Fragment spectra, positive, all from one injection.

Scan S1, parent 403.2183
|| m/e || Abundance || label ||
|| 70.065 || 100 || C4H8N+ ||
|| 72.081 || 99 || C4H10N+ ||
|| 101.071 || 7 || C4H9N2O+ ||
|| 152.071 || 26 || C8H10NO2+ ||
|| 157.097 || 57 || C7H13N2O2+ ||
|| 169.133 || 15 || C9H17N2O+ ||
|| 173.129 || 22 || C8H17N2O2+ ||
|| 185.092 || 42 || C8H13N2O3+ ||
|| 197.129 || 7 || C10H17N2O2+ ||
|| 201.124 || 7 || C9H17N2O3+ ||
|| 203.103 || 82 || C8H15N2O4+ ||
|| 204.106 || 7 ||  ||
|| 219.134 || 9 || C9H19N2O4+ ||
|| 284.160 || 19 || C13H22N3O4+ ||
Interpretation: Ion C17H31N4O7+, likely [M+H]+ of C17H30N4O7; structure open. Confidence 0.87. Elutes at 28 s.
Candidates for C17H30N4O7 [M+H]+, with the chance of each: CC(C)C(NC(=O)C1CCCN1C(=O)C(N)CO)C(=O)NC(C(=O)O)C(C)O (in silico) 13%; something else 87%

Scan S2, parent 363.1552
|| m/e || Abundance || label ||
|| 70.065 || 16 || C4H8N+ ||
|| 72.081 || 100 || C4H10N+ ||
|| 86.096 || 54 || C5H12N+ ||
|| 118.086 || 20 || C5H12NO2+ ||
|| 132.102 || 23 || C6H14NO2+ ||
|| 136.048 || 19 ||  ||
|| 136.076 || 21 || C8H10NO+ ||
|| 152.057 || 27 ||  ||
|| 165.055 || 19 || C9H9O3+ ||
|| 174.039 || 19 ||  ||
|| 182.081 || 30 || C9H12NO3+ ||
|| 187.108 || 20 || C8H15N2O3+ ||
|| 290.108 || 19 ||  ||
|| 317.116 || 58 ||  ||
Interpretation: Tentatively Tyrosine, NC(Cc1ccc(O)cc1)C(=O)O (C9H11NO3, [2M+H]+). Another ion of the same compound would help confirm this. Confidence 0.56. Elutes at 22 s.

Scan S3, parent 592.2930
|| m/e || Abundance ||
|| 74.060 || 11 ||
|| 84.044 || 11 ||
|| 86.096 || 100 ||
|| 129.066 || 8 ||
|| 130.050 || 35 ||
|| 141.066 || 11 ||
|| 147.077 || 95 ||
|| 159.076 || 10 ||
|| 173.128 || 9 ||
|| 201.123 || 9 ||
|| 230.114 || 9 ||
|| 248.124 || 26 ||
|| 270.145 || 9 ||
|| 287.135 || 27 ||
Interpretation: Small ions: 173.128 C8H17N2O2+, 159.076 C6H11N2O3+, 147.077 C5H11N2O3+, 141.066 C6H9N2O2+, 130.050 C5H8NO3+, 129.066 C5H9N2O2+, 86.096 C5H12N+, 84.044 C4H6NO+, 74.060 C3H8NO+. Elutes at 35 s.

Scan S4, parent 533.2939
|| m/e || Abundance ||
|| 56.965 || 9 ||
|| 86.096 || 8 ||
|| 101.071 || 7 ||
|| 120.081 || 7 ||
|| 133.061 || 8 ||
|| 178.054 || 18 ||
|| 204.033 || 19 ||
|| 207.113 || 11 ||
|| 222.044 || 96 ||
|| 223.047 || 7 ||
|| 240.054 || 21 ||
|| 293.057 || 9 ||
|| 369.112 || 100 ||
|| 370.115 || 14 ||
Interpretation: Small ions: 120.081 C8H10N+, 101.071 C4H9N2O+, 86.096 C5H12N+. Elutes at 31 s.

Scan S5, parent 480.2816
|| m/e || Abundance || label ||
|| 70.065 || 17 || C4H8N+ ||
|| 84.081 || 51 || C5H10N+ ||
|| 86.096 || 15 || C5H12N+ ||
|| 120.081 || 48 || C8H10N+ ||
|| 129.102 || 100 || C6H13N2O+ ||
|| 136.076 || 32 || C8H10NO+ ||
|| 138.055 || 10 || C7H8NO2+ ||
|| 140.082 || 9 || C6H10N3O+ ||
|| 173.092 || 9 || C7H13N2O3+ ||
|| 197.104 || 44 || C8H13N4O2+ ||
|| 214.130 || 16 || C8H16N5O2+ ||
|| 221.092 || 25 || C11H13N2O3+ ||
|| 253.118 || 10 || C12H17N2O4+ ||
|| 292.129 || 17 || C14H18N3O4+ ||
Interpretation: Ion C23H38N5O6+, likely [M+H]+ of C23H37N5O6; structure open. Confidence 0.76. Elutes at 30 s.

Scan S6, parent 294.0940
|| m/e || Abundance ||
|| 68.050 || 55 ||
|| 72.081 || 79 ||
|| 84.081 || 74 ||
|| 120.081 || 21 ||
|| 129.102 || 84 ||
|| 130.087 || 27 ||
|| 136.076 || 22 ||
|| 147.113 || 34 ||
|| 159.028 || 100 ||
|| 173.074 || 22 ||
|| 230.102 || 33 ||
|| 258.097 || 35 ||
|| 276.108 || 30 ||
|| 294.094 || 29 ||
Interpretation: Small ions: 136.076 C8H10NO+, 130.087 C6H12NO2+, 120.081 C8H10N+, 84.081 C5H10N+, 72.081 C4H10N+, 68.050 C4H6N+. Elutes at 19 s.

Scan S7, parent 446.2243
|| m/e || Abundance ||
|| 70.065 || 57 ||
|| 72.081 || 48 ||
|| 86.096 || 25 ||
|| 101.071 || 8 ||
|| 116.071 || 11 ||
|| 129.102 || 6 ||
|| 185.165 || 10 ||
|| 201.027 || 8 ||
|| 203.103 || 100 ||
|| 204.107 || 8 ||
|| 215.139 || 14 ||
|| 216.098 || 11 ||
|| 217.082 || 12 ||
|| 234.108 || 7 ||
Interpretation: Small ions: 129.102 C6H13N2O+, 116.071 C5H10NO2+, 101.071 C4H9N2O+, 86.096 C5H12N+, 72.081 C4H10N+, 70.065 C4H8N+. Ranked ion formulas (unconfirmed): C18H32N5O8+ (score 0.36, explains 96%). Elutes at 34 s.

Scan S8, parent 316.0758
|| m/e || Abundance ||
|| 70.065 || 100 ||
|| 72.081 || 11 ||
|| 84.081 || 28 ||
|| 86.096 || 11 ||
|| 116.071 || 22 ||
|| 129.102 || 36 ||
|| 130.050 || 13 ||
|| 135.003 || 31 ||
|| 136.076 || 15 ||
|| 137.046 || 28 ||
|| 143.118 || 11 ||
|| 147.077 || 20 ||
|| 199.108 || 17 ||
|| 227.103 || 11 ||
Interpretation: Small ions: 147.077 C5H11N2O3+, 137.046 C5H5N4O+, 136.076 C8H10NO+, 130.050 C5H8NO3+, 116.071 C5H10NO2+, 86.096 C5H12N+, 84.081 C5H10N+, 72.081 C4H10N+, 70.065 C4H8N+. Elutes at 19 s.

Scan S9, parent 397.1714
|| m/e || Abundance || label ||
|| 70.065 || 48 || C4H8N+ ||
|| 84.081 || 34 || C5H10N+ ||
|| 86.096 || 25 || C5H12N+ ||
|| 110.071 || 100 || C5H8N3+ ||
|| 120.081 || 96 || C8H10N+ ||
|| 136.076 || 37 || C8H10NO+ ||
|| 145.061 || 30 || C5H9N2O3+ ||
|| 207.113 || 37 || C11H15N2O2+ ||
|| 221.103 || 32 || C10H13N4O2+ ||
|| 223.108 || 65 || C11H15N2O3+ ||
|| 249.098 || 49 || C11H13N4O3+ ||
|| 267.109 || 34 || C11H15N4O4+ ||
|| 298.101 || 25 ||  ||
|| 397.168 || 38 || C17H25N4O7+ (precursor) ||
Interpretation: Ion formula probably C17H25N4O7+. Confidence 0.56. Elutes at 27 s.

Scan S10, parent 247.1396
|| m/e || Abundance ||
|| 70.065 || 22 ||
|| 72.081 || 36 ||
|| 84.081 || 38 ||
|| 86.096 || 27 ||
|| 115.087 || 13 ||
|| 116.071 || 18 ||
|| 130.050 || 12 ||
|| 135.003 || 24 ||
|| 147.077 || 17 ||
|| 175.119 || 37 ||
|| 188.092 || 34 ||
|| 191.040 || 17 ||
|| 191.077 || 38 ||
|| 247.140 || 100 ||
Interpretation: Losses from the precursor: C4H8 to 191.077. Small ions: 147.077 C5H11N2O3+, 130.050 C5H8NO3+, 116.071 C5H10NO2+, 115.087 C5H11N2O+, 86.096 C5H12N+, 84.081 C5H10N+, 72.081 C4H10N+, 70.065 C4H8N+. Elutes at 16 s.

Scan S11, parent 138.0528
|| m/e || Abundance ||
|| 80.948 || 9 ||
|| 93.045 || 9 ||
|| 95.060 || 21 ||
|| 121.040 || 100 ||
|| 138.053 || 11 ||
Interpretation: The ion is C5H9NNaO2+. Possibly formed in the source. Much of the strong signal is not assigned to this ion. Elutes at 15 s.

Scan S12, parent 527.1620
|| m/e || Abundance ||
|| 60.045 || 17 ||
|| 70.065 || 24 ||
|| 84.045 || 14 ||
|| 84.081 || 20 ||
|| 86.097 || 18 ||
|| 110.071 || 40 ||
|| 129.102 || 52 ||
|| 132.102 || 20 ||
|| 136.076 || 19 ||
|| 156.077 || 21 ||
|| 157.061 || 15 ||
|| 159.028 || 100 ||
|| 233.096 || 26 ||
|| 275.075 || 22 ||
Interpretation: Small ions: 157.061 C6H9N2O3+, 156.077 C6H10N3O2+, 136.076 C8H10NO+, 132.102 C6H14NO2+, 129.102 C6H13N2O+, 110.071 C5H8N3+, 86.097 C5H12N+, 84.081 C5H10N+, 84.045 C4H6NO+, 70.065 C4H8N+, 60.045 C2H6NO+. Ranked ion formulas (unconfirmed): C21H27N4O12+ (score 0.10, explains 100%). Elutes at 26 s.

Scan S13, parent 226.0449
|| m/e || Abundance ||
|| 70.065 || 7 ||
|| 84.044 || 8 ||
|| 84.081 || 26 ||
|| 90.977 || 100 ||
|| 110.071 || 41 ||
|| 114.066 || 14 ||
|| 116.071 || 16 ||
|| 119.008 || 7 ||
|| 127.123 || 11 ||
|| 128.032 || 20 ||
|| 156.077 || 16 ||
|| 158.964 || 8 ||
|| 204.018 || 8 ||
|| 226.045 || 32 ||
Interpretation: Small ions: 114.066 C4H8N3O+, 84.044 C4H6NO+. Elutes at 18 s.

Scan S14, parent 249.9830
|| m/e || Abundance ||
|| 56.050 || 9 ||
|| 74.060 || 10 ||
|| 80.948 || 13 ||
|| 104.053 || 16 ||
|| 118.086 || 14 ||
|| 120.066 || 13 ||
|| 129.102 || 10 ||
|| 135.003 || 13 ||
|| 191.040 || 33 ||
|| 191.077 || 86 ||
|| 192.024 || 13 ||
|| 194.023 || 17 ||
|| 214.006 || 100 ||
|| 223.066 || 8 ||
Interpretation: Losses from the precursor: HCl to 214.006. Elutes at 16 s.

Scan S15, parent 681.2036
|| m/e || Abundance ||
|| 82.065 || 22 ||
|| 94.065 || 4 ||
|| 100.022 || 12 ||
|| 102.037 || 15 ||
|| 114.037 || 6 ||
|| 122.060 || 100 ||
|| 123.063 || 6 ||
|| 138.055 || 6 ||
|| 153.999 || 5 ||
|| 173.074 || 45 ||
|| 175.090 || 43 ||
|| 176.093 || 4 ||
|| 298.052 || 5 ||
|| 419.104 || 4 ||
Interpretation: Small ions: 138.055 C7H8NO2+, 122.060 C7H8NO+, 82.065 C5H8N+. Elutes at 30 s.

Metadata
Organism: Homo sapiens
MS platform: Q Exactive
Preparation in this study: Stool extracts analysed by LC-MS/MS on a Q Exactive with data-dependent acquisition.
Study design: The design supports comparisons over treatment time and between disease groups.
Clinical group: Crohn's disease
Time: week 0
Material: feces
Project: Untargeted Metabolomics Samples UCSD
